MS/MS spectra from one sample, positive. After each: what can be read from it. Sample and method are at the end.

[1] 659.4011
TOP (> 50 %): m/z 133.0862; 89.0598 [C4H9O2+]
HIGH (15–50 %): m/z 177.1113; 221.1416; 87.0439 [C4H7O2+]; 80.0562; 481.2613
MID (4–15 %): m/z 437.2468; 175.0918; 146.0942; 131.0665; 144.0768; 178.1192; 239.1486 [C10H23O6+]; 265.1690; 283.1726; 133.0648 [C9H9O+]; 146.0671; 188.1071; 389.2864; 327.2013 [C14H31O8+]; 657.3383; 124.0795; 193.1248; 331.1938; 386.2199; 161.1008; 428.1509; 165.0911 [C10H13O2+]; 196.0852; 182.0925; 132.1090; 147.0359; 255.1416; 262.1321; 83.0487 [C5H7O+]
Annotation: Tentative composition C34H59O12+. RT 254 s.

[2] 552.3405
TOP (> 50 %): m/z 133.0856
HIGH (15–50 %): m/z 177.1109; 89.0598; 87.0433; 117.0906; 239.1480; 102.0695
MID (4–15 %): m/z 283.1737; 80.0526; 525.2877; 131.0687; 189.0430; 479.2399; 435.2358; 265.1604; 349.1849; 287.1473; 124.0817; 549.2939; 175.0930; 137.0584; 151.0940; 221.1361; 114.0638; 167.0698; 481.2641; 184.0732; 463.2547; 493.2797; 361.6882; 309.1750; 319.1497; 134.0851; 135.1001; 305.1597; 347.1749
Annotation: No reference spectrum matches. Formula: undetermined. By mass alone: 89.0598 C4H9O2+, 87.0433 C4H7O2+. Commonly read as 89.0598 (polyethylene glycol unit), though other structures fit. RT 246 s.

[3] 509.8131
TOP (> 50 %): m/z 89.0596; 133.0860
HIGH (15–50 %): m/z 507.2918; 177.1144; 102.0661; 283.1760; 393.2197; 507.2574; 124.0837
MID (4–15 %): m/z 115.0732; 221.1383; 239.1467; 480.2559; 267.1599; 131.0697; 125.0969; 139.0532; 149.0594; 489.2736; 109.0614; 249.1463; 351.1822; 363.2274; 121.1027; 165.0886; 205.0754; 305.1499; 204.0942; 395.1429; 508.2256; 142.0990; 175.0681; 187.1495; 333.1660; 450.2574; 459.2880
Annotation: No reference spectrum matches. Formula: undetermined. By mass alone: 125.0969 C8H13O+, 89.0596 C4H9O2+. Commonly read as 89.0596 (polyethylene glycol unit), though other structures fit. RT 242 s.

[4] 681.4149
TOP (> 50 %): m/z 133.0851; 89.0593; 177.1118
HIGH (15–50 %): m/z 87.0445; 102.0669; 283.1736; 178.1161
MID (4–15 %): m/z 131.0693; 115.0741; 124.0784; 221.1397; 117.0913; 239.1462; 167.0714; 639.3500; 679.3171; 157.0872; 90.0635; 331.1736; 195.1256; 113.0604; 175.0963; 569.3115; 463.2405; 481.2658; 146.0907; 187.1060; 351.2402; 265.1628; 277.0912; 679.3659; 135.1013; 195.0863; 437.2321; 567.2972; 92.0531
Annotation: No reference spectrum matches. Formula: undetermined. By mass alone: 167.0714 C9H11O3+, 135.1013 C6H15O3+, 113.0604 C6H9O2+, 89.0593 C4H9O2+, 87.0445 C4H7O2+. Commonly read as 89.0593 (polyethylene glycol unit), though other structures fit. RT 255 s.

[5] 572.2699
TOP (> 50 %): m/z 167.0700 [C9H11O3+]
HIGH (15–50 %): m/z 193.0855 [C11H13O3+]; 355.1550; 181.0851 [C10H13O3+]; 177.0919 [C11H13O2+]; 387.1834; 163.0728; 161.0580
MID (4–15 %): m/z 405.1884 [C22H29O7+]; 187.0754 [C12H11O2+]; 149.0612; 181.0510; 179.0686; 151.0372; 151.0740; 323.1259; 207.1028 [C12H15O3+]; 277.1259; 388.1848; 131.0512; 137.0564; 168.0730; 195.0993; 372.1487 [C13H26NO11+]; 307.1572; 175.0786; 191.0711 [C11H11O3+]; 217.0798; 98.9788; 153.0549 [C8H9O3+]; 555.2313; 331.1177; 263.1015; 553.3179; 569.2953; 123.0447 [C7H7O2+]
Annotation: C27H42NO12+; most likely C27H38O12 as [M+NH4]+. No structure assigned. This scan alone may not settle the call. RT 183 s.
Candidates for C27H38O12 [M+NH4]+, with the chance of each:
Ssioriside, COc1cc(CC(CO)C(COC2OCC(O)C(O)C2O)Cc2cc(OC)c(O)c(OC)c2)cc(OC)c1O: 19%
COc1cc(C(O)C(CO)Oc2c(OC)cc(CCCO)cc2OC)ccc1OC1OC(C)C(O)C(O)C1O: 4%
COc1cc(C(O)C(CO)Oc2c(CO)cc(CCCO)cc2OC)ccc1OC1OC(C)C(O)C(O)C1O: 3%
other: 74%

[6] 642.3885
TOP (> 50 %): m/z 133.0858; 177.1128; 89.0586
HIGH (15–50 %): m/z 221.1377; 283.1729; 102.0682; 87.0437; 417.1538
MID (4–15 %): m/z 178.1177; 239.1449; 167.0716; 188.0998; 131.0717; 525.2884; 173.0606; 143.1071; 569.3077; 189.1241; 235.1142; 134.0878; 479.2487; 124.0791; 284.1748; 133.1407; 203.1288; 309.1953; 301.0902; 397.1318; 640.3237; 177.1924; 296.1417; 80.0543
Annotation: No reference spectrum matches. Formula: undetermined. By mass alone: 143.1071 C8H15O2+, 87.0437 C4H7O2+. RT 239 s.

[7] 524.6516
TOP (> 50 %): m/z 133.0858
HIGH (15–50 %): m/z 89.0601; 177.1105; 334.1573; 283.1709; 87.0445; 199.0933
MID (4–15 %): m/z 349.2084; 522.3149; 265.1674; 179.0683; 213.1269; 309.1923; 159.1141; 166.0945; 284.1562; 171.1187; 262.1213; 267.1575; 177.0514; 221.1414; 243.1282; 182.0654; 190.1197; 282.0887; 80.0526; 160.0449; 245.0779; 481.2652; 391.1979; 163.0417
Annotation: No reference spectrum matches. Formula: undetermined. By mass alone: 89.0601 C4H9O2+, 87.0445 C4H7O2+. Commonly read as 89.0601 (polyethylene glycol unit), though other structures fit. RT 229 s.

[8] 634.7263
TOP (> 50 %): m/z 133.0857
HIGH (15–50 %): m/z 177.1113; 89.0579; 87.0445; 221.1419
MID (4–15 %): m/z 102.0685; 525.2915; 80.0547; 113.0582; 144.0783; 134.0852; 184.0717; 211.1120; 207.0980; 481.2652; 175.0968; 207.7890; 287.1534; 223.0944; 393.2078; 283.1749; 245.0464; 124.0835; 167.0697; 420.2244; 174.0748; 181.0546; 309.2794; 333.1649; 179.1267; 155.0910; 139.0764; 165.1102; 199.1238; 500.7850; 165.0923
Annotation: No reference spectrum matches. Formula: undetermined. By mass alone: 139.0764 C8H11O2+, 87.0445 C4H7O2+. RT 239 s.

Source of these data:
Organism: Homo sapiens
Instrument: maXis
Method: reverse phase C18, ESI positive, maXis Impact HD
Clinical group: transplant recipients, chronic illness
Extract: methanol 100%
Side: Left
Material: face skin swab
Treatment: immunosuppressant therapy after organ transplant
Time: lab visit
Title: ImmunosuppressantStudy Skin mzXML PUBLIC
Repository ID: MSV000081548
